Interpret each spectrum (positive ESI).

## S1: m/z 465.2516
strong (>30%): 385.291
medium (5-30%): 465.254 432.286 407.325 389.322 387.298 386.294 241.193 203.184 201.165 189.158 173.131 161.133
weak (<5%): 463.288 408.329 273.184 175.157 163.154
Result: [M+Na]+ of C20H42O8S; a weak lead is CCCCCCCCCCCCOCCOCCOCCOCCOS(=O)(=O)O or something close to it. A better scan would help confirm this. Eluted at 6.1 min.
Peak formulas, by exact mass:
  161.133 = C12H17+
  203.184 = C12H27S+
  385.291 = C20H42NaO5+
  465.254 = C20H42NaO8S+ (precursor)
Possible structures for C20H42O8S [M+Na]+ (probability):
  52% CCCCCCCCCCCCOCCOCCOCCOCCOS(=O)(=O)O
  48% not listed

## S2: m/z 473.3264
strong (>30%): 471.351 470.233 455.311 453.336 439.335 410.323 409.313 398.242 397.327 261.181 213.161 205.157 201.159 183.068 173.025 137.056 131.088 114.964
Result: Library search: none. No formula scored well. Neutral losses: H2S to 439.335, CH2O2 + H2O to 409.313. Eluted at 6.2 min.

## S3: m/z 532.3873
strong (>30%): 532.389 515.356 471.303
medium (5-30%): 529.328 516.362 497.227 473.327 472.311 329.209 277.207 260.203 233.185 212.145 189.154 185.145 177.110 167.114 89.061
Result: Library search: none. No formula scored well. Neutral losses: NH3 to 515.356. Low-mass fragments fit 89.061 C4H9O2+. Often a marker: 89.061 (polyethylene glycol unit); isomers are possible. Eluted at 6.2 min.

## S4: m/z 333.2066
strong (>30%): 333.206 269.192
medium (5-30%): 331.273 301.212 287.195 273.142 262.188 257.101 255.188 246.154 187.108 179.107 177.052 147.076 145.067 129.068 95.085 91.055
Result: Ion formula probably C20H29O4+. Eluted at 6.2 min.

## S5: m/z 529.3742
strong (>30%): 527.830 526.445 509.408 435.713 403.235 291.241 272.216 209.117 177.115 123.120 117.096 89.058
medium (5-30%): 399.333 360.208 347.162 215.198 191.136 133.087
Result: Ion formula probably C29H53O8+. This ion alone may not settle the call. Eluted at 6.6 min.

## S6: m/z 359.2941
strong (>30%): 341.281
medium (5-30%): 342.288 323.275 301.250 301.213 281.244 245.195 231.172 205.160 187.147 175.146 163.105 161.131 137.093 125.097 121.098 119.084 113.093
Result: Ion formula probably C24H39O2+. Eluted at 6.6 min.
Peak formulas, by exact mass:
  119.084 = C9H11+
  125.097 = C8H13O+
  161.131 = C12H17+
  175.146 = C13H19+
  187.147 = C14H19+
  205.160 = C14H21O+
  231.172 = C16H23O+
  281.244 = C18H33O2+
  301.213 = C20H29O2+
  301.250 = C21H33O+
  323.275 = C24H35+
  341.281 = C24H37O+
Possible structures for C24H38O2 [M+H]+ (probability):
  6% Bufanolide, CC12CCCCC1CCC1C2CCC2(C)C(C3CCC(=O)OC3)CCC12
  4% CC(=O)C1CCCC23CCC4C(CCC5CC(O)CCC54C)C2CCC13
  90% not listed

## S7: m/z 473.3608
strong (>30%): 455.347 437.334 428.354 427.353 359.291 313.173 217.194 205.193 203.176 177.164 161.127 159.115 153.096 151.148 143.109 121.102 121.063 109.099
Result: Ion formula probably C30H49O4+. Eluted at 6.6 min.

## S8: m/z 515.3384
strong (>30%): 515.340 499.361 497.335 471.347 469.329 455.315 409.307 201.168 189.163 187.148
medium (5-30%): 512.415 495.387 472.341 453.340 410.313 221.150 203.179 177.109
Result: Ion formula probably C31H47O6+. Eluted at 6.7 min.
Peak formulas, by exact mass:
  187.148 = C14H19+
  189.163 = C14H21+
  203.179 = C15H23+
  409.307 = C28H41O2+
  453.340 = C30H45O3+
  455.315 = C29H43O4+
  469.329 = C30H45O4+
  471.347 = C30H47O4+
  515.340 = C31H47O6+ (precursor)

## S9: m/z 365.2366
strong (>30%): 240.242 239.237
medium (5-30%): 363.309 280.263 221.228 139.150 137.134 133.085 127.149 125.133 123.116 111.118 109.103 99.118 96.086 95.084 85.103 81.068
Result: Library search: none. Formula candidates: C18H37O5S+ (74% of fragment height). Low-mass fragments fit 139.150 C10H19+, 137.134 C10H17+, 127.149 C9H19+, 125.133 C9H17+, 111.118 C8H15+, 99.118 C7H15+. Eluted at 6.8 min.

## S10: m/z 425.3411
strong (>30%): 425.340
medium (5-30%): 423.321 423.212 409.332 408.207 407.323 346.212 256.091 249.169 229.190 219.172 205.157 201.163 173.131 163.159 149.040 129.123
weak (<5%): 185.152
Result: Ion formula probably C29H45O2+. Eluted at 7.4 min.

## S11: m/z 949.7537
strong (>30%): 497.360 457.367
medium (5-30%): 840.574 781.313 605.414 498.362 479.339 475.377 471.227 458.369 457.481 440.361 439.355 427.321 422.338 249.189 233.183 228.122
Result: Ion formula probably C60H101O8+. This ion alone may not settle the call. Eluted at 7.4 min.
Peak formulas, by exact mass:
  427.321 = C28H43O3+
  439.355 = C30H47O2+
  457.367 = C30H49O3+
  457.481 = C33H61+
  475.377 = C30H51O4+
  479.339 = C28H47O6+
  497.360 = C32H49O4+
  605.414 = C39H57O5+

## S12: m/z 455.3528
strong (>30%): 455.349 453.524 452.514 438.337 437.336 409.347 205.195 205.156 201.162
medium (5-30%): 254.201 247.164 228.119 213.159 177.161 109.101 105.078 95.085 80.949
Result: Ion formula probably C30H47O3+. Eluted at 7.5 min.

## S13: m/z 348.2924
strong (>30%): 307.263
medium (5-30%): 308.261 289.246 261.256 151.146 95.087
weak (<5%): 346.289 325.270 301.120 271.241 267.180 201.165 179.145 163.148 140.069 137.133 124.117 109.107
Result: Ion formula probably C22H38NO2+. This ion alone may not settle the call. Eluted at 7.7 min.
Peak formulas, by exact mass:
  95.087 = C7H11+
  151.146 = C11H19+
  261.256 = C19H33+
  307.263 = C20H35O2+
  308.261 = C19H34NO2+

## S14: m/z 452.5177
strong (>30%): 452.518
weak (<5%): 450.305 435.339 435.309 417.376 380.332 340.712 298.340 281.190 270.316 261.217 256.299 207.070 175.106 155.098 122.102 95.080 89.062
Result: Ion formula probably C31H66N+. Eluted at 7.8 min.

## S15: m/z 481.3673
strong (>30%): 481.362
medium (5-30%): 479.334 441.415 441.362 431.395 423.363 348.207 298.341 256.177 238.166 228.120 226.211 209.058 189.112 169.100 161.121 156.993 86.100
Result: Ion formula probably C30H50NaO3+. This ion alone may not settle the call. Eluted at 7.8 min.

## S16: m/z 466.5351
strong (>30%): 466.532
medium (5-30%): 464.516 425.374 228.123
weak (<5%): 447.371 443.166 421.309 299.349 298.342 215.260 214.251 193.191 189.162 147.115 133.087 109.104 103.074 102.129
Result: Ion formula probably C32H68N+. Eluted at 8.1 min.

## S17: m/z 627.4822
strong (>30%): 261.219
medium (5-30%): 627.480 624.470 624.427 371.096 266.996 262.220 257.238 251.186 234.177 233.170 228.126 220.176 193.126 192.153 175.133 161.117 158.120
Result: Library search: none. No formula scored well. Eluted at 8.3 min.

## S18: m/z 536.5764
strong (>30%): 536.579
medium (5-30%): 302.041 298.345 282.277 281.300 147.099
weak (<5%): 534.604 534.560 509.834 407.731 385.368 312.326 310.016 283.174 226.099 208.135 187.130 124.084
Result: Ion formula probably C36H74NO+. Eluted at 8.6 min.

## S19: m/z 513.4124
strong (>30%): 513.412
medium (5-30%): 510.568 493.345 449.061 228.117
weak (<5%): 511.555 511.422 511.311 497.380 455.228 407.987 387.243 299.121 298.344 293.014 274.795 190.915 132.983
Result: The ion is C28H58NaO6+. This ion alone may not settle the call. Eluted at 8.6 min.

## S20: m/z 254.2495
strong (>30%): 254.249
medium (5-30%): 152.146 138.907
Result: Ion formula probably C16H32NO+. A better scan would help confirm this. Eluted at 8.8 min.

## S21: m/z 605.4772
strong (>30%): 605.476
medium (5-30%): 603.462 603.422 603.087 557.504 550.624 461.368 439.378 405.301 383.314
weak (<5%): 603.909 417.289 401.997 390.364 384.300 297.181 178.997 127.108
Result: Ion formula probably C35H66NaO6+. Eluted at 8.9 min.

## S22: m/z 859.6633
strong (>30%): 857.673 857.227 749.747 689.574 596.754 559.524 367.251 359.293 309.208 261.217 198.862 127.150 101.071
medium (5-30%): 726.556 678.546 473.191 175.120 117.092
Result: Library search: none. No formula scored well. Low-mass fragments fit 127.150 C9H19+, 101.071 C4H9N2O+. Eluted at 9.1 min.

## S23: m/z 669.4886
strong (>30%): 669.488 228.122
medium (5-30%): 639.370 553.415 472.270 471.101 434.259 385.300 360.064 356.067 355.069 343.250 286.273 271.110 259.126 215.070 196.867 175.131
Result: Ion formula probably C36H70NaO9+. This ion alone may not settle the call. Eluted at 9.2 min.

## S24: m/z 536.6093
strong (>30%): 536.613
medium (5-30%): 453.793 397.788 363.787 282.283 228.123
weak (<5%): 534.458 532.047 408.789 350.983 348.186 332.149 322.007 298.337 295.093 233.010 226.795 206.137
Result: Ion formula probably C37H78N+. A better scan would help confirm this. Eluted at 9.8 min.

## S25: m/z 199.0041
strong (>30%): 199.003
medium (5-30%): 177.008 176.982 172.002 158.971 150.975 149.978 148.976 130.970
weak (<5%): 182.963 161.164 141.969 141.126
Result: Likely inorganic or metal-containing ion. Eluted at 10.0 min.

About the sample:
Organism: Homo sapiens
MS platform: maXis
Preparation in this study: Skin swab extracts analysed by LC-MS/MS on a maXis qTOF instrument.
Material: skin swab extract
Title: skin swabs
Keywords: skin swabs, lesions
Accession: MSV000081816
